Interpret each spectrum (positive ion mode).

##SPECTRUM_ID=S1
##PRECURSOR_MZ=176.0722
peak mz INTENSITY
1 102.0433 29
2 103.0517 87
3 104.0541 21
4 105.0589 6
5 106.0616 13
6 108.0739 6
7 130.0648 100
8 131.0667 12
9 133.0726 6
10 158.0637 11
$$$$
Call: Precursor loses CH2O2 to 130.0648. By mass alone: 130.0648 C9H8N+. tR 5.0 min.

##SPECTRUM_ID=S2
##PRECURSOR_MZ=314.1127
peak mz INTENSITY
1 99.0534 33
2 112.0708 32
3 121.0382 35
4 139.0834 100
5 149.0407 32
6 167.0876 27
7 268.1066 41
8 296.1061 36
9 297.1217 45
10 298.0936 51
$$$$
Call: Precursor loses CH2O2 to 268.1066. tR 5.0 min.

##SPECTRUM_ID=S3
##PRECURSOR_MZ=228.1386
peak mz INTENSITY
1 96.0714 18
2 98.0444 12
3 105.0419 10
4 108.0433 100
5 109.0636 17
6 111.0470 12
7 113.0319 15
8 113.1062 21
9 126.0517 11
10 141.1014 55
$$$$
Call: Ion C15H18NO+, likely [M+H]+ of C15H17NO; structure open. Some main peaks are unassigned, so the spectrum may be mixed. tR 4.5 min.

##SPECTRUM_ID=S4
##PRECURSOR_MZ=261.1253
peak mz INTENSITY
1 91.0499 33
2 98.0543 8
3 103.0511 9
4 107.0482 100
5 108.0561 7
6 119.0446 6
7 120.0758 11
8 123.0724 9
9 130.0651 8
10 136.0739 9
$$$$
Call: Likely cyclo(tyrosyl-prolyl), O=C1NC(Cc2ccc(O)cc2)C(=O)N2CCCC12 or a close isomer (C14H16N2O3, [M+H]+). tR 5.3 min.
Peak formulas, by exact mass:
91.0499 C2H7N2O2+
107.0482 C7H7O+
119.0446 C3H7N2O3+
130.0651 C9H8N+
Structure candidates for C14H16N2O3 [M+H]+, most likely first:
0.73 cyclo(tyrosyl-prolyl), O=C1NC(Cc2ccc(O)cc2)C(=O)N2CCCC12
0.04 O=C1NC2CCCN(C2=O)C1Cc1ccc(O)cc1
0.23 none of these

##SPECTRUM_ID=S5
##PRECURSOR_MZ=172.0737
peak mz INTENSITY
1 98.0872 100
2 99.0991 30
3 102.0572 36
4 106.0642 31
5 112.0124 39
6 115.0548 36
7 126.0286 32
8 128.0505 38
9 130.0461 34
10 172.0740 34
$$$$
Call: By mass alone: 106.0642 C7H8N+. tR 4.3 min.

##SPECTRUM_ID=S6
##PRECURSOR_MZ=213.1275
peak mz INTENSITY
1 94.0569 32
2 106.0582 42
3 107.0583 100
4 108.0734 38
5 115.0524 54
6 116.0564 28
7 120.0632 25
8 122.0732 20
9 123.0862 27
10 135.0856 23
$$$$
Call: No annotation. tR 5.0 min.

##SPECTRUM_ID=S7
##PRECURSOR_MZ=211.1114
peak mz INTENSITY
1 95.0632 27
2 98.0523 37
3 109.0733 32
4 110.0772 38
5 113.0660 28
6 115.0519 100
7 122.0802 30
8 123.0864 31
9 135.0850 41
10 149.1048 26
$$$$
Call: By mass alone: 122.0802 C4H12NO3+. tR 4.4 min.

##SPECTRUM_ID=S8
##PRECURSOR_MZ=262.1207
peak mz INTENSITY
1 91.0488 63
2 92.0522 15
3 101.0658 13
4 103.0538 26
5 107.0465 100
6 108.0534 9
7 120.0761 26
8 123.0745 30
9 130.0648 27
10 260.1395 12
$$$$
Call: By mass alone: 130.0648 C9H8N+, 103.0538 C8H7+. tR 5.3 min.

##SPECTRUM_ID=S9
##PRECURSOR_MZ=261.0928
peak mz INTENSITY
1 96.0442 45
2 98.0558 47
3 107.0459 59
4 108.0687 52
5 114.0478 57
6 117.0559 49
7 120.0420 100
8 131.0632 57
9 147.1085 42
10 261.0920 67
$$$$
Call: Unknown. tR 4.2 min.

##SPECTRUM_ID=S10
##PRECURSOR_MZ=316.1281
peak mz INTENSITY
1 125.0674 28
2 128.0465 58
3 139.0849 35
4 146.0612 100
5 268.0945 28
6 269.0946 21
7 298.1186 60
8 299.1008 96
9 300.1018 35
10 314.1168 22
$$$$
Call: Precursor loses NH3 to 299.1008. tR 5.5 min.

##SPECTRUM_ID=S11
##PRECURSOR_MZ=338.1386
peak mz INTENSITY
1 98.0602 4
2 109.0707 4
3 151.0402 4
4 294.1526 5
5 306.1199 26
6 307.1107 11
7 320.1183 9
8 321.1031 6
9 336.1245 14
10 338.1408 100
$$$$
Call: By mass alone: 98.0602 C5H8NO+. tR 3.9 min.

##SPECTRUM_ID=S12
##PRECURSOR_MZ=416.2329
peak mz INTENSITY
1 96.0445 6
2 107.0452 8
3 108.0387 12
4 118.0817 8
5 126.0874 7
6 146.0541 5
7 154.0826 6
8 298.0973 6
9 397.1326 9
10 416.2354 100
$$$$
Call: By mass alone: 96.0445 C5H6NO+. tR 5.2 min.

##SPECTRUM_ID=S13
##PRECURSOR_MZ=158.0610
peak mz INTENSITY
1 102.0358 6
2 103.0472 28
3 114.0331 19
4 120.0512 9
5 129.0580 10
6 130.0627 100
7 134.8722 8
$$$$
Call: The ion is C10H8NO+. Another ion of the same compound would help confirm this. tR 4.3 min.

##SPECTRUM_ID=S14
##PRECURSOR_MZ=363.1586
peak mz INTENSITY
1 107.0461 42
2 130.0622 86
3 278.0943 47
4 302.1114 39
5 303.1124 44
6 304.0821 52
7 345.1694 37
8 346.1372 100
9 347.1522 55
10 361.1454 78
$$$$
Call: Precursor loses C3H9N to 304.0821. tR 4.9 min.

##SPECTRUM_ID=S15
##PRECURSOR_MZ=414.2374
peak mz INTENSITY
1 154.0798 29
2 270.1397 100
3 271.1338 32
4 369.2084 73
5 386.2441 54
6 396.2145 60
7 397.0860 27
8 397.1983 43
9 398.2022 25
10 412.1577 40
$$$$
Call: No annotation. tR 4.7 min.

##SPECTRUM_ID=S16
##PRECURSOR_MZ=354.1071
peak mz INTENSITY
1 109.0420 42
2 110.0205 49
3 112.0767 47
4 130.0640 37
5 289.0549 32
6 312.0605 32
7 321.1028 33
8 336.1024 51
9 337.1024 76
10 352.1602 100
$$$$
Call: By mass alone: 130.0640 C9H8N+. tR 5.1 min.

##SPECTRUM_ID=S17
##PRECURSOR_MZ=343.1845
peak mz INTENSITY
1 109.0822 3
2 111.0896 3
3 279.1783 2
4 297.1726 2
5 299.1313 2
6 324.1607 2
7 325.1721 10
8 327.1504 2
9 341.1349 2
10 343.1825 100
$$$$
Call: Ion formula probably C20H27N2OS+. tR 4.7 min.

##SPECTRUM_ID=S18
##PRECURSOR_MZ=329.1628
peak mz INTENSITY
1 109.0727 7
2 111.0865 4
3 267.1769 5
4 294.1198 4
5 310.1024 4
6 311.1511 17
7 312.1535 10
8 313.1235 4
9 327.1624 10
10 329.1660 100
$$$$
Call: Precursor loses H2O to 311.1511. tR 4.9 min.

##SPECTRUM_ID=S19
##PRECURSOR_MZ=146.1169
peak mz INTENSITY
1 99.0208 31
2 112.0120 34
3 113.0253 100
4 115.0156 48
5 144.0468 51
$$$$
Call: The ion is C7H16NO2+. A better scan would help confirm this. Some main peaks are unassigned, so the spectrum may be mixed. tR 3.9 min.

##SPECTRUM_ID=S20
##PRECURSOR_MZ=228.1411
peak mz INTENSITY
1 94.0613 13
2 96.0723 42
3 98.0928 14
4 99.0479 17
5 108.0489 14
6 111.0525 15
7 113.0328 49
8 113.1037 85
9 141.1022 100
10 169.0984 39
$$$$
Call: Unknown. tR 4.6 min.

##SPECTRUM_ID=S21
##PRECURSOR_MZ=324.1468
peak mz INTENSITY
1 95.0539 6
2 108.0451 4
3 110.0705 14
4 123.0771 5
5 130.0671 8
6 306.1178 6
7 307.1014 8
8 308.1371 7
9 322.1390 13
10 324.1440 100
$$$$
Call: By mass alone: 110.0705 C5H8N3+. tR 4.7 min.

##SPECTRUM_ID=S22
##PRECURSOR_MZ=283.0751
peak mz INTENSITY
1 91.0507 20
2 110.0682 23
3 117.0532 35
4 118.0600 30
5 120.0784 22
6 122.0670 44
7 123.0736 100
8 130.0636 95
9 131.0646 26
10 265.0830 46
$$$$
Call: Unknown. tR 4.7 min.

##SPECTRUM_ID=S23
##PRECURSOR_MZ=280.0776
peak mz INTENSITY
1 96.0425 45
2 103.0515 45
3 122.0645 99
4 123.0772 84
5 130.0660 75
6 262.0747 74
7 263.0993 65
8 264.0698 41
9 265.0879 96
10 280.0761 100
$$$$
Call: No annotation. tR 5.1 min.

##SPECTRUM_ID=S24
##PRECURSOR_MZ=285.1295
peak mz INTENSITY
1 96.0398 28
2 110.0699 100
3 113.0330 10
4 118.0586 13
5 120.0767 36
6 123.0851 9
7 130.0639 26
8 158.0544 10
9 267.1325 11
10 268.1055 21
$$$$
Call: By mass alone: 130.0639 C9H8N+. tR 4.3 min.

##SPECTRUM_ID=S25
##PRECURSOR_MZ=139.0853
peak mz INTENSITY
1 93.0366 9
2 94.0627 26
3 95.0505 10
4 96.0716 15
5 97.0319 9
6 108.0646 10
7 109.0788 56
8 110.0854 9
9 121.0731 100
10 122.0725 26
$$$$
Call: Precursor loses H2O to 121.0731, CH3NO to 94.0627. tR 4.4 min.

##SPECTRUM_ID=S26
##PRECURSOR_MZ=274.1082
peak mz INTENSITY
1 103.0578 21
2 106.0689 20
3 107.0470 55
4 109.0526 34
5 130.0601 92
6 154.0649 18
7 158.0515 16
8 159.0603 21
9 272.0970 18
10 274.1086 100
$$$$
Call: No annotation. tR 4.5 min.

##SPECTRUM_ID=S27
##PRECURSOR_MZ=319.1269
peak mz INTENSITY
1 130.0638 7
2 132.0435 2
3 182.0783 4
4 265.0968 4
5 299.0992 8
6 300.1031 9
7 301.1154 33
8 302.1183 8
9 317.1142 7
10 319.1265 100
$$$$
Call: Ion formula probably C14H20N2NaO5+. tR 5.3 min.
Peak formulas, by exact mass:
130.0638 C9H8N+
132.0435 C8H6NO+
182.0783 C7H13NNaO3+
301.1154 C14H18N2NaO4+
319.1265 C14H20N2NaO5+ (precursor)

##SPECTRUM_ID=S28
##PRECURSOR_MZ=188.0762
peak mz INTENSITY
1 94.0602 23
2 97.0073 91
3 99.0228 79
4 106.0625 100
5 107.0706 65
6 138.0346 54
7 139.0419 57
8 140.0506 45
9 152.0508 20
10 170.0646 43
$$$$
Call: Precursor loses H2O to 170.0646. tR 4.6 min.

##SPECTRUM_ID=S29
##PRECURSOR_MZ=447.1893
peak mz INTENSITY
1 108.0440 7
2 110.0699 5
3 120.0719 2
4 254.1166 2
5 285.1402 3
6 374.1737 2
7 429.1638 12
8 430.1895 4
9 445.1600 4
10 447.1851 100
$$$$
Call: By mass alone: 108.0440 C6H6NO+. tR 4.3 min.

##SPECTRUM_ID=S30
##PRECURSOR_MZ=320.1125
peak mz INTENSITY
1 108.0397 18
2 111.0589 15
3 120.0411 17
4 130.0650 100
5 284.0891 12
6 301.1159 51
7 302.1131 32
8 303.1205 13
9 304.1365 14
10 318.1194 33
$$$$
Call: Precursor loses 2 H2O to 284.0891. By mass alone: 130.0650 C9H8N+. tR 4.9 min.

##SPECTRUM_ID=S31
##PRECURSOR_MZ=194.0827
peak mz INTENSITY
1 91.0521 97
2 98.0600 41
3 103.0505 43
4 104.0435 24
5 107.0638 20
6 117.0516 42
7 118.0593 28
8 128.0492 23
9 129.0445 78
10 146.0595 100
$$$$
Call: By mass alone: 129.0445 C8H5N2+, 128.0492 C9H6N+, 98.0600 C5H8NO+. tR 4.9 min.

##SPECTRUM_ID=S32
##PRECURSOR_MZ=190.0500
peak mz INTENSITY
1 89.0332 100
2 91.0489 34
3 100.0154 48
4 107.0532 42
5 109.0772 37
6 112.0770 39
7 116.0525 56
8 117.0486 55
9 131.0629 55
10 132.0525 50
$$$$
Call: Ion formula probably C10H8NO3+. Some main peaks are unassigned, so the spectrum may be mixed. tR 5.4 min.

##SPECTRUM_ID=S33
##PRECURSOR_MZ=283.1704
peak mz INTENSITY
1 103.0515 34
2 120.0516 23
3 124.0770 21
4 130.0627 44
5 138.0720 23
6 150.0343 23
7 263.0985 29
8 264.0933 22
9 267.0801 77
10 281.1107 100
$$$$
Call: Not annotated. tR 5.6 min.

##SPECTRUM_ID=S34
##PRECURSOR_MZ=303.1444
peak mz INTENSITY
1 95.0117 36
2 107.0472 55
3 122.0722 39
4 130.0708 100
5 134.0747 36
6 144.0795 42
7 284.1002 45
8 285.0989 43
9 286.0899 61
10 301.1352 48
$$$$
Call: By mass alone: 144.0795 C10H10N+, 95.0117 C5H3O2+. tR 3.9 min.

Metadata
Species: Microbacteriaceae
MS platform: micrOTOF-Q II
Sample metadata: insecticidal activity class: C; setting: marine, Antarctica; medium: A1 liquid medium; material: bacterial culture extract; extract: ethyl acetate; method: C18 reverse phase, ESI positive, micrOTOF-Q II
Study: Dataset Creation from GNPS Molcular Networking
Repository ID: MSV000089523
